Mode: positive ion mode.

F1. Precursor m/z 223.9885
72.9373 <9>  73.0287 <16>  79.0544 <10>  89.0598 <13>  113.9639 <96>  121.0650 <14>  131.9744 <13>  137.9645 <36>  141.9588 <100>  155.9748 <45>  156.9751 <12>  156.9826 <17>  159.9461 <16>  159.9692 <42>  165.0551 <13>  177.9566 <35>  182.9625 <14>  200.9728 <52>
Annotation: Likely inorganic or metal-containing ion. Retention 1.8 min.

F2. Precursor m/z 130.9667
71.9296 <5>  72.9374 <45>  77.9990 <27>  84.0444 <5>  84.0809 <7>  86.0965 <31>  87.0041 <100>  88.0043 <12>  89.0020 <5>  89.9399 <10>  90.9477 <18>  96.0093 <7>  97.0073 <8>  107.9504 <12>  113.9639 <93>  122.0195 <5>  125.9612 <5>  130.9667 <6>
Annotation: Reads as iron adduct ion (FeC2H5NO2+). A better scan would help confirm this. Retention 1.8 min.

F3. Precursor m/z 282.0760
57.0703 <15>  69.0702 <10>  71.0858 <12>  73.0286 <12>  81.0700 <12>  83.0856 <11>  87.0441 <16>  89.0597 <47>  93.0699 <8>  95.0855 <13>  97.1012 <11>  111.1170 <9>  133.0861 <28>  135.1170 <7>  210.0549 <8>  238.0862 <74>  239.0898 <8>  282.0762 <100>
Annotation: Ion formula probably C16H12NO4+. A better scan would help confirm this. Retention 2.0 min.

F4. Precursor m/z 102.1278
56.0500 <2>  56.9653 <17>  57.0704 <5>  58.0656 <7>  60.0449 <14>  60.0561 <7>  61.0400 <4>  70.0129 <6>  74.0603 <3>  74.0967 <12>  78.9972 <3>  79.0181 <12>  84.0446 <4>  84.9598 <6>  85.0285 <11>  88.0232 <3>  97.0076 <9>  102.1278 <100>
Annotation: Likely formula C6H15N ([M+H]+, ion C6H16N+). Retention 1.9 min.

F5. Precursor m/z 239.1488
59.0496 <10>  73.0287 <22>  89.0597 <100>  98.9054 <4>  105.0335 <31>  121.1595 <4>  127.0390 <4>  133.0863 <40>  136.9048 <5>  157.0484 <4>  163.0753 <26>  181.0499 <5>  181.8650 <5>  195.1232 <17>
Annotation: Tentatively pentaethylene glycol, OCCOCCOCCOCCOCCO (C10H22O6, [M+H]+). Class: Organooxygen compounds. Retention 2.0 min.
Ranked candidates for C10H22O6 [M+H]+: 54% pentaethylene glycol, OCCOCCOCCOCCOCCO | 46% not listed
Peak assignments: m/z 59.0496 C3H7O+ | m/z 73.0287 C3H5O2+ | m/z 89.0597 C4H9O2+ | m/z 105.0335 C7H5O+ | m/z 127.0390 C6H7O3+ | m/z 133.0863 C6H13O3+ | m/z 195.1232 C8H19O5+

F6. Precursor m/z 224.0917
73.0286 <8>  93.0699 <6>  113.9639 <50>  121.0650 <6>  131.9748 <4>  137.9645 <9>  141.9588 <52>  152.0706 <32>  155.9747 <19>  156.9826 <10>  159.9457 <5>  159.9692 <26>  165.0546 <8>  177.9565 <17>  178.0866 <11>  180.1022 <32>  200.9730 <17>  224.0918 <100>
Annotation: Ion formula probably C11H14NO4+. Retention 1.9 min.

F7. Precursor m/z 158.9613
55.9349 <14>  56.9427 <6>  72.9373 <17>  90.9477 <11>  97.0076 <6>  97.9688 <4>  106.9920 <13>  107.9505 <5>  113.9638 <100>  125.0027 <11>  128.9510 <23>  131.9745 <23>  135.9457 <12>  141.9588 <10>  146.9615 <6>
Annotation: Likely inorganic or metal-containing ion. Retention 1.9 min.

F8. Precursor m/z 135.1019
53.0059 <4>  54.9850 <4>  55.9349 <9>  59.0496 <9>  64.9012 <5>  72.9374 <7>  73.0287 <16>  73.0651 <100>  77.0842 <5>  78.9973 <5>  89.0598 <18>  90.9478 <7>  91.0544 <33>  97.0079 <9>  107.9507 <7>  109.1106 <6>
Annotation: Tentatively 2-(2-Ethoxyethoxy)ethanol, CCOCCOCCO (C6H14O3, [M+H]+). Class: Organooxygen compounds. Retention 1.9 min.
Ranked candidates for C6H14O3 [M+H]+: 50% 2-(2-Ethoxyethoxy)ethanol, CCOCCOCCO | 50% not listed
Peak assignments: m/z 59.0496 C3H7O+ | m/z 73.0287 C3H5O2+ | m/z 73.0651 C4H9O+ | m/z 89.0598 C4H9O2+

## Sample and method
Acquired on: Q Exactive
Study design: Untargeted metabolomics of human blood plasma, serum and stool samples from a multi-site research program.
Sample: run type: standard
Title: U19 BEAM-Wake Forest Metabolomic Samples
